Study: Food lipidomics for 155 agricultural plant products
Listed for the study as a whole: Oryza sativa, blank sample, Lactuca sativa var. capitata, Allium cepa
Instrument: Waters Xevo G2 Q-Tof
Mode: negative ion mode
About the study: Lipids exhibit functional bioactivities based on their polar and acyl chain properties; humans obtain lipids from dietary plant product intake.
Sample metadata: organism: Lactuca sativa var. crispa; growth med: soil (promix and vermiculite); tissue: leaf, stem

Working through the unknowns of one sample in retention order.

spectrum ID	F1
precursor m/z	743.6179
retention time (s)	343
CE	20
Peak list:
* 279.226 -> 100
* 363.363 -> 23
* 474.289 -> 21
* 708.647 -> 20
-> Ion formula probably C47H83O6-. A better scan would help confirm this. Some main peaks are unassigned, so the spectrum may be mixed.

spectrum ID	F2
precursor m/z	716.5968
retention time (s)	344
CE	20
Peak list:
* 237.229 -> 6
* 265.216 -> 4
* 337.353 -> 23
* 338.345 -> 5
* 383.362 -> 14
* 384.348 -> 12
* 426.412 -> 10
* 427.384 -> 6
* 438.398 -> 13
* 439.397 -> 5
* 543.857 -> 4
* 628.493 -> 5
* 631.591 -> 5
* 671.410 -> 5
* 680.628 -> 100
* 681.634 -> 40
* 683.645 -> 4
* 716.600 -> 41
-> Ion formula C42H83ClNO5-; adduct and structure open. This ion alone may not settle the call. Some main peaks are unassigned, so the spectrum may be mixed.

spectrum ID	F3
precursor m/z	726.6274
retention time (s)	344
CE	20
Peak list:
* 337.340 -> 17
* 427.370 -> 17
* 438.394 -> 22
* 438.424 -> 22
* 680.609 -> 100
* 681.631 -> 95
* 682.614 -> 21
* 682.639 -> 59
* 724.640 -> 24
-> Ion formula probably C43H84NO7-.

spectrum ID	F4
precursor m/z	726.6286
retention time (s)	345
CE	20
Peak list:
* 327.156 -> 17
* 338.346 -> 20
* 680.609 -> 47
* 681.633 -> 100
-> Ion formula C43H84NO7-; adduct and structure open. Class: Sphingolipids. A better scan would help confirm this. (p = 0.93)

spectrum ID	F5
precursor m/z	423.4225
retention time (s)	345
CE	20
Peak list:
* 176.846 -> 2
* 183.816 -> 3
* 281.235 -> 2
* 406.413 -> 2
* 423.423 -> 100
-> Ion formula probably C28H55O2-.

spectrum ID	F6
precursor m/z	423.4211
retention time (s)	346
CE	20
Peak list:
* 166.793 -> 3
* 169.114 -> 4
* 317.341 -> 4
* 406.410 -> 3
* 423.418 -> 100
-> Ion formula probably C28H55O2-.

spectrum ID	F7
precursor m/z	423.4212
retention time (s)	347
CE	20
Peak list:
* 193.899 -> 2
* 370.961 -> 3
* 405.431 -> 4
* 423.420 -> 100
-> Ion formula probably C28H55O2-.

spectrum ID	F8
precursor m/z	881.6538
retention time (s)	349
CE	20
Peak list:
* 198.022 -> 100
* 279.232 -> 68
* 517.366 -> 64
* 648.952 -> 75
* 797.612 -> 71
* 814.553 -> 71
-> Ion formula probably C54H89O9-. A better scan would help confirm this.

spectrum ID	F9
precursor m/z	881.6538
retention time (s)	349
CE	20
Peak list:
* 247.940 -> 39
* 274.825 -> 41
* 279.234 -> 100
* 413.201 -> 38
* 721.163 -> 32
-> Likely CCCCCC=CCC=CCCCCCCCC(=O)OCC1OC(OC2CCC3(C)C(=CCC4C3CCC3(C)C(C(C)C=CC(CC)C(C)C)CCC43)C2)C(O)C(O)C1O or a close isomer (C53H88O7, [M+HCOO]-).

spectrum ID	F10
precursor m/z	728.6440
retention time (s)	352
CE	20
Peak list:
* 180.995 -> 12
* 231.813 -> 13
* 255.220 -> 13
* 383.349 -> 14
* 397.365 -> 26 "C25H49O3-"
* 426.394 -> 32 "C26H52NO3-"
* 438.398 -> 32 "C27H52NO3-"
* 682.618 -> 100
* 683.644 -> 50
-> Ion formula probably C43H86NO7-. Class: Sphingolipids. (p = 0.88)

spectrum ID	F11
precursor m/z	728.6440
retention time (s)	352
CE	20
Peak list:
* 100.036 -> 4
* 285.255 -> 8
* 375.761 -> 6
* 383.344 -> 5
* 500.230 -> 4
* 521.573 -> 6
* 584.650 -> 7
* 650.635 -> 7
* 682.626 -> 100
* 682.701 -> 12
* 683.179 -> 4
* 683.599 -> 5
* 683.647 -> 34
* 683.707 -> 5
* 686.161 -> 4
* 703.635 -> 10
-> Ion formula probably C43H86NO7-. Some main peaks are unassigned, so the spectrum may be mixed.

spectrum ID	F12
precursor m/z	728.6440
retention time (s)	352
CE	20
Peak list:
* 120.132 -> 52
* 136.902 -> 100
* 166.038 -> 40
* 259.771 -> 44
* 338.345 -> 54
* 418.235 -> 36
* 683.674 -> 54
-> Ion formula C43H86NO7-; adduct and structure open. A better scan would help confirm this. Some main peaks are unassigned, so the spectrum may be mixed.

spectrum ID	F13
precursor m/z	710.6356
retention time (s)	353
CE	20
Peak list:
* 263.068 -> 4
* 265.206 -> 3
* 349.369 -> 4
* 364.356 -> 13 "C24H46NO-"
* 367.363 -> 6
* 408.375 -> 4
* 410.388 -> 6
* 410.412 -> 6
* 411.416 -> 5
* 422.401 -> 30 "C27H52NO2-"
* 423.407 -> 3
* 466.498 -> 3
* 652.528 -> 3
* 664.626 -> 100 "C42H82NO4- (CH2O2 lost)"
* 664.823 -> 5
* 665.618 -> 34
* 666.643 -> 10 "C42H84NO4- (CO2 lost)"
* 666.890 -> 11
-> Likely the lipid Cer 41:1;O3 (C41H81NO4, [M+CH3COO]-). (p = 0.73)

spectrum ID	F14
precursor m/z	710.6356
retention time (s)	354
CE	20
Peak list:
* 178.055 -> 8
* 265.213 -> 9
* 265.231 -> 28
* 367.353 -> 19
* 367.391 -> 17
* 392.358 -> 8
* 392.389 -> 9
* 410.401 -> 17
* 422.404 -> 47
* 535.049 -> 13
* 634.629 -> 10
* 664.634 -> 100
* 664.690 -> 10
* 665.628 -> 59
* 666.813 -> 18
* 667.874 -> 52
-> Ion formula probably C43H84NO6-.

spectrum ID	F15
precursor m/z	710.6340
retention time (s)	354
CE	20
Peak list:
* 254.242 -> 4
* 265.209 -> 4
* 291.006 -> 6
* 367.378 -> 5
* 368.368 -> 6
* 368.398 -> 3
* 404.400 -> 30
* 410.393 -> 19
* 422.410 -> 7
* 423.395 -> 6
* 503.562 -> 4
* 664.624 -> 100 "C42H82NO4- (CH2O2 lost)"
* 665.624 -> 36
* 665.666 -> 19
* 666.624 -> 19
* 667.443 -> 4
* 700.607 -> 4
* 710.640 -> 14
-> Ion formula probably C43H84NO6-. (p = 0.89)

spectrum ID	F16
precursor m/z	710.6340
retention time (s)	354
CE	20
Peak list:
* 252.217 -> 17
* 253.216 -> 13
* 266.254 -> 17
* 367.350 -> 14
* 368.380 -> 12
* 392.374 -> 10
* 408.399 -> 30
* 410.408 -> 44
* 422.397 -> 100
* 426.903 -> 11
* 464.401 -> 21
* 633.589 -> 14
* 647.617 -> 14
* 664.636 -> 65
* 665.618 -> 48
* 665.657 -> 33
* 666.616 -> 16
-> Ion formula C43H84NO6-; adduct and structure open. A better scan would help confirm this.

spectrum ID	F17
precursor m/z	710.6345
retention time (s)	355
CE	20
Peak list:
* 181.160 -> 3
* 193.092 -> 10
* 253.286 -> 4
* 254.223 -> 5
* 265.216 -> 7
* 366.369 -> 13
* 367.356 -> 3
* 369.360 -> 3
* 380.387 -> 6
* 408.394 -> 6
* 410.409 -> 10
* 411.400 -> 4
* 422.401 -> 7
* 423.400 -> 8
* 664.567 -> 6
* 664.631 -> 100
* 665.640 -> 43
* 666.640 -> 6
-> Ion formula probably C43H84NO6-.

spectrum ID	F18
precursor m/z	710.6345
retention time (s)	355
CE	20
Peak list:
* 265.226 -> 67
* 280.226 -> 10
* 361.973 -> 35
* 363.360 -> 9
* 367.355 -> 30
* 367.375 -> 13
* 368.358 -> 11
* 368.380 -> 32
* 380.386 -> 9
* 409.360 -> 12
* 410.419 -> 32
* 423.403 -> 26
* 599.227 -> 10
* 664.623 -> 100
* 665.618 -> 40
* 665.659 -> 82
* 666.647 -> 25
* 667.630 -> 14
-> Ion formula probably C43H84NO6-. Some main peaks are unassigned, so the spectrum may be mixed.

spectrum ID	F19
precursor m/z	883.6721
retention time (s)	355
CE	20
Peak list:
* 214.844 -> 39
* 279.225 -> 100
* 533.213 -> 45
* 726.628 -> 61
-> Ion formula probably C54H91O9-. A better scan would help confirm this.

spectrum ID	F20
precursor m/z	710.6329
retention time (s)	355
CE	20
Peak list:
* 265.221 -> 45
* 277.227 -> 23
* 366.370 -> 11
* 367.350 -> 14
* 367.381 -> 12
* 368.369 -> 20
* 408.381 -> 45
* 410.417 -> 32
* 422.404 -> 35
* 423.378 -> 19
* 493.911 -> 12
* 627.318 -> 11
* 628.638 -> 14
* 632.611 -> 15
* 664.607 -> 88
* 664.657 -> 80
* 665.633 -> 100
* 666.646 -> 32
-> Ion formula C43H84NO6-; adduct and structure open.

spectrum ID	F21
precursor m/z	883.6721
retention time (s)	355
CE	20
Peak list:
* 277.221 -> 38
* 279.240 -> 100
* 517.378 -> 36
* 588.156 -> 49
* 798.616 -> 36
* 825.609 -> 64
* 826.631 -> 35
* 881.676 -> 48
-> Ion formula probably C54H91O9-. A better scan would help confirm this.

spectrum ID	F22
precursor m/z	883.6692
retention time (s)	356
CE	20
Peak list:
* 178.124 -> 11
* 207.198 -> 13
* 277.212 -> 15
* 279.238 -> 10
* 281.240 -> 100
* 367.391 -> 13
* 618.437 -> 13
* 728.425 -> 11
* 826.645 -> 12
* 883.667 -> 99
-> Ion formula probably C54H91O9-. A better scan would help confirm this.

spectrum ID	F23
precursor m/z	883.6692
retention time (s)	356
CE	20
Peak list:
* 279.231 -> 9 "C18H31O2-"
* 381.365 -> 13
* 382.362 -> 8
* 401.046 -> 9
* 517.373 -> 10 "C28H53O8-"
* 536.373 -> 15
* 759.871 -> 7
* 796.610 -> 8
* 797.603 -> 10 "C53H81O5- (CH10O4 lost)"
* 798.675 -> 7
* 826.654 -> 19
* 883.669 -> 100 "precursor"
-> Ion formula probably C54H91O9-. A better scan would help confirm this. (p = 0.77)

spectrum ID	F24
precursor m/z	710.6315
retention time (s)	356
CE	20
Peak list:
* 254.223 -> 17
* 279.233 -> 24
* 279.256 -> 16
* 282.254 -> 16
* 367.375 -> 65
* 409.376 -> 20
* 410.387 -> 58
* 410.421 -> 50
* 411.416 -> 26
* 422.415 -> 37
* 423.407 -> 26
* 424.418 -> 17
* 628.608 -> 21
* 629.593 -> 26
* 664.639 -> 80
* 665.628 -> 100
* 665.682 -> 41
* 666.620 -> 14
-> Ion formula C43H84NO6-; adduct and structure open. A better scan would help confirm this.

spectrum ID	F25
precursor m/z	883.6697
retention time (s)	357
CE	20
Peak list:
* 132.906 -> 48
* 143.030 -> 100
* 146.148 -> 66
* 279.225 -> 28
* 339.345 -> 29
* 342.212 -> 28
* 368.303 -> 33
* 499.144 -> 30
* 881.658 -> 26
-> Ion formula probably C54H91O9-. A better scan would help confirm this. Some main peaks are unassigned, so the spectrum may be mixed.
